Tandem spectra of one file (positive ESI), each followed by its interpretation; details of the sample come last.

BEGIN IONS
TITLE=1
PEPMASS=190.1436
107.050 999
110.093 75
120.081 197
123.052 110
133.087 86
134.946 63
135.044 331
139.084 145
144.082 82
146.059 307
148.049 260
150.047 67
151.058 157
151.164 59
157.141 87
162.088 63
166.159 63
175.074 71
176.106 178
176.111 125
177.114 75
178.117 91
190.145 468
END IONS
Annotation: No formula scored well. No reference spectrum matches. tR 8.6 min. CE 15.

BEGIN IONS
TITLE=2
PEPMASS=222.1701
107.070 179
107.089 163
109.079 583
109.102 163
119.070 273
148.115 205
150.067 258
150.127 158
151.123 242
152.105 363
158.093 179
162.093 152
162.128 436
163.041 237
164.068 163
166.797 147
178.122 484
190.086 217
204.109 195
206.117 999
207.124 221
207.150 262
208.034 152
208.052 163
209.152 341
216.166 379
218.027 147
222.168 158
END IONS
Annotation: Fragments with one fitting formula: 151.123 C9H15N2+, 119.070 C5H11O3+, 107.070 C4H11O3+. No formula scored well. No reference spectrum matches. tR 7.4 min. CE 15.

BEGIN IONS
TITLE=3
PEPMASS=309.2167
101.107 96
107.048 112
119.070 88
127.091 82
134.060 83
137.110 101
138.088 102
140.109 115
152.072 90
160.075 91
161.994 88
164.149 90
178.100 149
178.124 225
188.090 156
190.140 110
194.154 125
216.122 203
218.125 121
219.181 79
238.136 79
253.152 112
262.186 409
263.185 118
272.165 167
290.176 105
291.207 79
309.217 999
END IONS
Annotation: Mass differences fit H2O to 291.207. Fragments with one fitting formula: 119.070 C5H11O3+, 101.107 C5H13N2+. No formula scored well. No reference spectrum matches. tR 6.8 min. CE 15.

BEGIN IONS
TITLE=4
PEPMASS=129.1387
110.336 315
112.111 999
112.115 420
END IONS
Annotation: Tentative composition C7H17N2+. tR 8.6 min. CE 15.
Annotated peaks: 112.111 = C7H14N+ (loss of NH3)

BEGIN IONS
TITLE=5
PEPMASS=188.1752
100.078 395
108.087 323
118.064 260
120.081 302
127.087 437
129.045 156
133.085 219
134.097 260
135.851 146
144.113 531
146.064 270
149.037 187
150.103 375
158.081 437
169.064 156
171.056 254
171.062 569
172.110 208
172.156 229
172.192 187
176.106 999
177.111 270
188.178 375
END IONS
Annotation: Tentative composition C9H22N3O+. The call may need more than this one scan. Much of the strong signal is not assigned to this ion. tR 6.9 min. CE 15.

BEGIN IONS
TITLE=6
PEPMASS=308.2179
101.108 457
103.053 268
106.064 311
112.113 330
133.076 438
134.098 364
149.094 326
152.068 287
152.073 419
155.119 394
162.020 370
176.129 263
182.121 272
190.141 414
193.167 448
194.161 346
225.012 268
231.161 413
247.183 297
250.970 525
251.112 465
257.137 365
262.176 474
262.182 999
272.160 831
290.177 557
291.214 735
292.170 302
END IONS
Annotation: Mass differences fit C2H6O to 262.176. Fragments with one fitting formula: 112.113 C7H14N+, 101.108 C5H13N2+. No formula scored well. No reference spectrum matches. The spectrum may be mixed. tR 7.0 min. CE 15.

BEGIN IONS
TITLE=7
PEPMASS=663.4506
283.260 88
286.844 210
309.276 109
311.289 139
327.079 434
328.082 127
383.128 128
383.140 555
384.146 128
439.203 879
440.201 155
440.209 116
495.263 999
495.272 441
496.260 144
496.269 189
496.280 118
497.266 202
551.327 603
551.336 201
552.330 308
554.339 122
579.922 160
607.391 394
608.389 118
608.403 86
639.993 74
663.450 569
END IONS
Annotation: The ion is C42H64O4P+. tR 5.5 min. CE 15.

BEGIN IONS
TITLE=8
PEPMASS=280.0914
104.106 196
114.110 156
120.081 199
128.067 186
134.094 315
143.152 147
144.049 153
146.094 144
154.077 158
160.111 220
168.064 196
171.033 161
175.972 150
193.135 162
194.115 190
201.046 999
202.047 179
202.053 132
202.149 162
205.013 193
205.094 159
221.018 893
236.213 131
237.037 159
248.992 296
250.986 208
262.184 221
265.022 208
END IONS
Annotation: Tentative composition C8H20NNaO6P+. The call may need more than this one scan. The spectrum may be mixed. tR 9.2 min. CE 15.

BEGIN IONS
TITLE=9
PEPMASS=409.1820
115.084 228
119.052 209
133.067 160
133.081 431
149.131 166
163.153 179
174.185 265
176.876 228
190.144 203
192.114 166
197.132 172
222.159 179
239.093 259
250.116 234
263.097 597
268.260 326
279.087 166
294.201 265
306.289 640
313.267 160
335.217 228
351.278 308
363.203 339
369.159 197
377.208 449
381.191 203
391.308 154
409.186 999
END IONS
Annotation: Mass differences fit CO to 381.191. Fragments with one fitting formula: 174.185 C10H24NO+. No formula scored well. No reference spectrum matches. The spectrum may be mixed. tR 5.4 min. CE 15.

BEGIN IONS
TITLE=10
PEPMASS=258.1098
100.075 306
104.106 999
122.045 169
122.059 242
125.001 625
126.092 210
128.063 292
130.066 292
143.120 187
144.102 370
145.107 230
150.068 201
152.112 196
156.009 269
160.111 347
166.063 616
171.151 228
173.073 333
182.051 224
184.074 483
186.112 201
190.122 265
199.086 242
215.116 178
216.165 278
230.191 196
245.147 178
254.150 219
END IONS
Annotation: Tentative composition C8H21NO6P+. The spectrum may be mixed. tR 9.7 min. CE 15.

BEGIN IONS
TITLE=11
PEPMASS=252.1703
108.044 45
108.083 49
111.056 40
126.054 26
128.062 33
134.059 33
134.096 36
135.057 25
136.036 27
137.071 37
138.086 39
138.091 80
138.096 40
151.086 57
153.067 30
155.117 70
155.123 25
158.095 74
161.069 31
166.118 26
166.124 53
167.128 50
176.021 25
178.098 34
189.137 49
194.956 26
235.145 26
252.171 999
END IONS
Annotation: Mass differences fit NH3 to 235.145. Fragments with one fitting formula: 166.124 C10H16NO+, 134.096 C9H12N+, 111.056 C5H7N2O+. No formula scored well. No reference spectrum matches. tR 7.2 min. CE 15.

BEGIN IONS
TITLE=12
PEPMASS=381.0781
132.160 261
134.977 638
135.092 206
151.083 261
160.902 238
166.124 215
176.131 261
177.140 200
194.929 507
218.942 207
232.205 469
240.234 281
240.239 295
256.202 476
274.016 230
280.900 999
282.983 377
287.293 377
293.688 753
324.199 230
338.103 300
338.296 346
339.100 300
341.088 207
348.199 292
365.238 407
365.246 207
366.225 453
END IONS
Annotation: Fragments with one fitting formula: 166.124 C10H16NO+, 135.092 C8H11N2+. No formula scored well. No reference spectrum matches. The spectrum may be mixed. tR 8.5 min. CE 15.

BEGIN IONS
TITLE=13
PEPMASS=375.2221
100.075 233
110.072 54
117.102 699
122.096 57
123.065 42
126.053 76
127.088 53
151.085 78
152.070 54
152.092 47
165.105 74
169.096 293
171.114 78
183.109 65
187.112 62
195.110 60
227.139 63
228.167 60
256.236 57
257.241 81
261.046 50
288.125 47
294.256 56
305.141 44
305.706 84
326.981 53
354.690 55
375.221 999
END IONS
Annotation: Fragments with one fitting formula: 122.096 C8H12N+, 117.102 C5H13N2O+. No formula scored well. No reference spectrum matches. tR 9.2 min. CE 15.

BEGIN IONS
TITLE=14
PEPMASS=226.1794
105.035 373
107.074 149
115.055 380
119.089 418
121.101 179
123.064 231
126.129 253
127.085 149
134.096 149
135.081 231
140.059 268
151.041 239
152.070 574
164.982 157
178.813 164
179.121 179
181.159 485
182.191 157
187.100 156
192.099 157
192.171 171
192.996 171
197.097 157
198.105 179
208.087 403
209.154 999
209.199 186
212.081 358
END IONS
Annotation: Tentative composition C13H24NO2+. Much of the strong signal is not assigned to this ion. tR 6.5 min. CE 15.

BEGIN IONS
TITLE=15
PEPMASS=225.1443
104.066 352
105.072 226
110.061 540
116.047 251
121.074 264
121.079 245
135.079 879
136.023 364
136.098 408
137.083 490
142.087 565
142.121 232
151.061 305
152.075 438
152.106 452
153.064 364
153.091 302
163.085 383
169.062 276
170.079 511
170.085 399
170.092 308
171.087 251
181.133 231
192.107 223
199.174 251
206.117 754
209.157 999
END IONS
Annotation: No formula scored well. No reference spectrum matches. tR 9.1 min. CE 15.

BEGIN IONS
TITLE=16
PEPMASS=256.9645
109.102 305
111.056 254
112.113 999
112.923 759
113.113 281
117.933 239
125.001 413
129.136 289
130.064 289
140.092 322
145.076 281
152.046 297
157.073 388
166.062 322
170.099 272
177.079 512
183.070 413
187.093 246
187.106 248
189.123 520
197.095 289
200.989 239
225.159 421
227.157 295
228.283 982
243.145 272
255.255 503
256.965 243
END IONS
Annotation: No formula scored well. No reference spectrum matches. tR 8.6 min. CE 15.

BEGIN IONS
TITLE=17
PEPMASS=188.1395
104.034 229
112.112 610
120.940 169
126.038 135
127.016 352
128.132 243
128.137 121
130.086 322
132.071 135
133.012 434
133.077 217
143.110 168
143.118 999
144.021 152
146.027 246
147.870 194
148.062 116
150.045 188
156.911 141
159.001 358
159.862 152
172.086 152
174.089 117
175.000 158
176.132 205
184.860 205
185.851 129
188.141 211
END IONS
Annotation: Mass differences fit CH3NO to 143.118. Fragments with one fitting formula: 112.112 C7H14N+. No formula scored well. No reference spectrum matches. tR 8.8 min. CE 15.

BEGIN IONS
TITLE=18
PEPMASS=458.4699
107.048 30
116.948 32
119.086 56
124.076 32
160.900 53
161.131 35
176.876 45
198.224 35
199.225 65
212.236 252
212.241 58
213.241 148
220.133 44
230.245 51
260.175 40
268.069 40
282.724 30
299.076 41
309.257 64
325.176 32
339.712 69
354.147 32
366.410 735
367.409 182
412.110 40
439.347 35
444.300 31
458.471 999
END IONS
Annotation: Tentatively benzyl-didodecyl-methylazanium, CCCCCCCCCCCC[N+](C)(CCCCCCCCCCCC)Cc1ccccc1 or a related isomer (C32H60N, [M]+). Class: Benzene and substituted derivatives. tR 5.6 min. CE 15.
Annotated peaks: 458.471 = C32H60N+ precursor; 366.410 = C25H52N+ (loss of C7H8); 119.086 = C9H11+
Chance of each structure for C32H60N [M]+: 0.53 benzyl-didodecyl-methylazanium, CCCCCCCCCCCC[N+](C)(CCCCCCCCCCCC)Cc1ccccc1; 0.05 benzyl-propyl-di(undecyl)azanium, CCCCCCCCCCC[N+](CCC)(CCCCCCCCCCC)Cc1ccccc1; 0.42 none of these

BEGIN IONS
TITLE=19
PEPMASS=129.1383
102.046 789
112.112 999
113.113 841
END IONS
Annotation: C7H17N2+; most likely C7H16N2 as [M+H]+. No structure assigned. Much of the strong signal is not assigned to this ion. tR 7.8 min. CE 15.

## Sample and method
Instrument: Waters SYNAPT G2-S
